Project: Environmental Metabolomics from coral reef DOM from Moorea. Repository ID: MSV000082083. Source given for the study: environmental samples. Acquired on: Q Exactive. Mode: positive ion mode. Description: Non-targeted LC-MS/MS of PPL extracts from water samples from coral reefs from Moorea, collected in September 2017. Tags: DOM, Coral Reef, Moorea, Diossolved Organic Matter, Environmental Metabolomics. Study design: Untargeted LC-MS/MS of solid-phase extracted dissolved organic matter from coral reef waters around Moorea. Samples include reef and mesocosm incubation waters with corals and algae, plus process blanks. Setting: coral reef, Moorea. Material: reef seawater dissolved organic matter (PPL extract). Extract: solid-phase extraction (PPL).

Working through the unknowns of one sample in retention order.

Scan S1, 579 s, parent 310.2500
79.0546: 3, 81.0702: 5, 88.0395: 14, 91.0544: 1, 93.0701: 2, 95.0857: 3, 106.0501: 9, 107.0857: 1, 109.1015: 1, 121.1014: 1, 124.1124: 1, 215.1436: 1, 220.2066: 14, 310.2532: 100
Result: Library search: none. No confident formula. Low-mass fragments fit 124.1124 C8H14N+, 121.1014 C9H13+, 109.1015 C8H13+, 107.0857 C8H11+, 106.0501 C3H8NO3+, 95.0857 C7H11+, 93.0701 C7H9+, 91.0544 C7H7+, 88.0395 C3H6NO2+, 81.0702 C6H9+, 79.0546 C6H7+.

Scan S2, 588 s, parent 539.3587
81.0702: 49 C6H9+, 93.0700: 45 C7H9+, 95.0857: 65 C7H11+, 99.0806: 100 C6H11O+, 105.0701: 29 C8H9+, 107.0857: 42 C8H11+, 109.1013: 30 C8H13+, 119.0857: 36 C9H11+, 121.1014: 49 C9H13+, 123.0806: 38 C8H11O+, 133.1013: 30 C10H13+, 145.1014: 28 C11H13+, 147.1171: 31 C11H15+, 281.0995: 34
Result: Ion C30H51O8+, likely [M+H]+ of C30H50O8; structure open. (p = 0.80)

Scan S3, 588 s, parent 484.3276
84.0811: 11 C5H10N+, 146.0814: 100 C6H12NO3+, 484.3272: 27 C26H46NO7+ (precursor)
Result: Ion formula probably C26H46NO7+. This scan alone may not settle the call. (p = 0.80)

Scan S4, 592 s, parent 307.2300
81.0702: 17 C6H9+, 95.0857: 13 C7H11+, 107.0858: 13 C8H11+, 145.1015: 12 C11H13+ loss of C8H18O3, 159.1172: 18 C12H15+ loss of C7H16O3, 173.1328: 20 C13H17+ loss of C6H14O3, 179.1434: 35 C12H19O+ loss of C7H12O2, 191.1432: 11 C13H19O+ loss of C6H12O2, 222.9256: 20, 229.1955: 25 C17H25+ loss of C2H6O3, 247.1698: 11 C16H23O2+ loss of C3H8O, 247.2061: 100 C17H27O+ loss of C2H4O2, 275.2008: 97 C18H27O2+ loss of CH4O, 307.2262: 59 C19H31O3+ (precursor)
Result: Ion formula probably C19H31O3+. (p = 0.80)

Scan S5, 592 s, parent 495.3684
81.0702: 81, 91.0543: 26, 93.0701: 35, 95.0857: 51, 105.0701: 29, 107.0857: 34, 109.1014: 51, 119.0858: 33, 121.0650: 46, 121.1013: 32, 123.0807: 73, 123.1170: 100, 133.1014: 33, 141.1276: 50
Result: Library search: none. Tentative formulas, best first: C29H51O6+ (score 0.90, explains 100%). The first would be C29H50O6 as [M+H]+. Assuming C29H51O6+: fragments: 141.1276 C9H17O+, 133.1014 C10H13+, 123.1170 C9H15+, 123.0807 C8H11O+, 121.1013 C9H13+, 121.0650 C8H9O+, 119.0858 C9H11+, 109.1014 C8H13+, 107.0857 C8H11+, 105.0701 C8H9+, 95.0857 C7H11+, 93.0701 C7H9+, 91.0543 C7H7+, 81.0702 C6H9+.

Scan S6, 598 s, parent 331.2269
105.0700: 13 C8H9+, 117.0700: 15 C9H9+, 131.0856: 13 C10H11+, 133.0649: 16 C9H9O+ loss of C12H22O2, 145.0650: 24 C10H9O+ loss of C11H22O2, 147.0806: 13 C10H11O+ loss of C11H20O2, 159.0807: 60 C11H11O+ loss of C10H20O2, 169.1013: 14 C13H13+ loss of C8H18O3, 203.1434: 26 C14H19O+ loss of C7H12O2, 211.1121: 19, 215.1435: 100 C15H19O+ loss of C6H12O2, 281.1900: 48 C20H25O+ loss of CH6O2, 299.2004: 82 C20H27O2+ loss of CH4O, 331.2268: 20 C21H31O3+ (precursor)
Result: Tentatively CCCCCC=CC=C1C=CC(=O)C1CC=CCCCC(=O)OC or a related isomer (C21H30O3, [M+H]+). (p = 0.51).
Possible structures for C21H30O3 [M+H]+ (probability): CCCCCC=CC=C1C=CC(=O)C1CC=CCCCC(=O)OC (13%) | something else (87%)

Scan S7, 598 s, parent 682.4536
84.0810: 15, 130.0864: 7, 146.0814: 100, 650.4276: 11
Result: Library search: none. Tentative formulas, best first: C37H64NO10+ (score 0.87, explains 100%). Mass differences fit CH4O to 650.4276. Low-mass fragments fit 146.0814 C6H12NO3+, 130.0864 C6H12NO2+, 84.0810 C5H10N+.

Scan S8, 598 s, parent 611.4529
81.0701: 26 C6H9+, 85.0650: 13 C5H9O+, 93.0700: 19 C7H9+, 95.0856: 18 C7H11+, 107.0857: 18 C8H11+, 109.1013: 14 C8H13+, 121.1013: 30 C9H13+, 125.0962: 10 C8H13O+, 133.1013: 19 C10H13+, 135.1169: 11 C10H15+, 139.1119: 100 C9H15O+, 153.0912: 14 C9H13O2+, 171.1022: 15 C9H15O3+, 189.1641: 11 C14H21+
Result: Ion formula probably C35H63O8+. (p = 0.53)

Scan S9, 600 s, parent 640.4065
81.0702: 19 C6H9+, 95.0856: 19 C7H11+, 107.0858: 15 C8H11+, 116.0708: 13 C5H10NO2+, 121.1014: 15 C9H13+, 137.1327: 35 C10H17+, 155.1433: 59 C10H19O+, 219.2116: 16 C16H27+, 230.1391: 51 C11H20NO4+, 247.2059: 28 C17H27O+, 334.2746: 12 C21H36NO2+, 340.2126: 31 C18H30NO5+, 476.3375: 33 C28H46NO5+ loss of C6H12O5, 494.3483: 100 C28H48NO6+ loss of C6H10O4
Result: Ion formula probably C34H58NO10+. (p = 0.59)

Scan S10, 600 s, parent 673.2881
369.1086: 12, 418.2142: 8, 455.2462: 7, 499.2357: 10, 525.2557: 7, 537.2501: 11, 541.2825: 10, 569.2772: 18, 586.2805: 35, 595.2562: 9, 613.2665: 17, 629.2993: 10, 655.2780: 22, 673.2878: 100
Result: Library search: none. Tentative formulas, best first: C36H41N4O9+ (score 0.34, explains 96%). Mass differences fit H2O to 655.2780, CO2 to 629.2993, C2H4O2 to 613.2665.

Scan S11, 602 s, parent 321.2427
81.0702: 27 C6H9+, 93.0701: 21 C7H9+, 95.0857: 24 C7H11+, 107.0857: 21 C8H11+, 109.0650: 35 C7H9O+, 109.1014: 18 C8H13+, 119.0858: 19 C9H11+, 147.1171: 29 C11H15+ loss of C9H18O3, 163.1120: 18 C11H15O+ loss of C9H18O2, 165.1278: 24 C11H17O+ loss of C9H16O2, 191.1433: 22 C13H19O+ loss of C7H14O2, 219.1385: 52 C14H19O2+ loss of C6H14O, 289.2157: 86, 321.2429: 100 C20H33O3+ (precursor)
Result: Ion C20H33O3+, likely [M+H]+ of C20H32O3; structure open. (p = 0.80)

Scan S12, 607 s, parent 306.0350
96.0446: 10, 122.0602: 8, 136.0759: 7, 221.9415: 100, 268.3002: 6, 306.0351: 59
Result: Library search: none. Tentative formulas, best first: C15H13ClNO2S+ (score 0.64, explains 81%); C8H14NNaO8P+ (score 0.13, explains 75%). The first would be C15H12ClNO2S as [M+H]+. Assuming C15H13ClNO2S+: peaks explained: 136.0759 C8H10NO+, 122.0602 C7H8NO+, 96.0446 C5H6NO+.

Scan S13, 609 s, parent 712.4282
81.0702: 29 C6H9+, 83.0858: 15 C6H11+, 95.0857: 30 C7H11+, 107.0857: 18 C8H11+, 121.1014: 18 C9H13+, 137.1328: 46 C10H17+, 155.1433: 74 C10H19O+, 219.2113: 21 C16H27+, 247.2060: 33 C17H27O+, 302.1599: 66 C14H24NO6+, 334.2745: 17 C21H36NO2+, 412.2339: 56 C21H34NO7+, 548.3593: 41 C31H50NO7+ loss of C6H12O5, 566.3701: 100 C31H52NO8+ loss of C6H10O4
Result: Ion formula probably C37H62NO12+. (p = 0.81)

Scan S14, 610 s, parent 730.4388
81.0702: 21 C6H9+, 95.0857: 21 C7H11+, 107.0857: 12 C8H11+, 121.1015: 13 C9H13+, 137.1328: 25 C10H17+, 155.1073: 12 C9H15O2+, 155.1433: 34 C10H19O+, 247.2061: 22 C17H27O+, 265.2166: 17 C17H29O2+, 302.1600: 50 C14H24NO6+, 334.2740: 20 C21H36NO2+, 412.2338: 23 C21H34NO7+, 548.3602: 21 C31H50NO7+ loss of C6H14O6, 566.3702: 100 C31H52NO8+ loss of C6H12O5
Result: Ion formula probably C37H64NO13+. (p = 0.81)

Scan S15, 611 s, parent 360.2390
85.0650: 12 C5H9O+, 95.0493: 11 C6H7O+, 95.0857: 8 C7H11+, 97.0650: 17 C6H9O+, 97.1013: 14 C7H13+, 111.1170: 14 C8H15+, 121.1013: 13 C9H13+, 127.0756: 52 C7H11O2+, 139.1120: 59 C9H15O+, 141.0548: 16 C7H9O3+, 155.0706: 94 C8H11O3+, 157.1226: 14 C9H17O2+, 171.1383: 100 C10H19O2+ loss of C8H15NO4, 173.0812: 61 C8H13O4+ loss of C10H21NO2
Result: Ion formula probably C18H34NO6+. (p = 0.81)
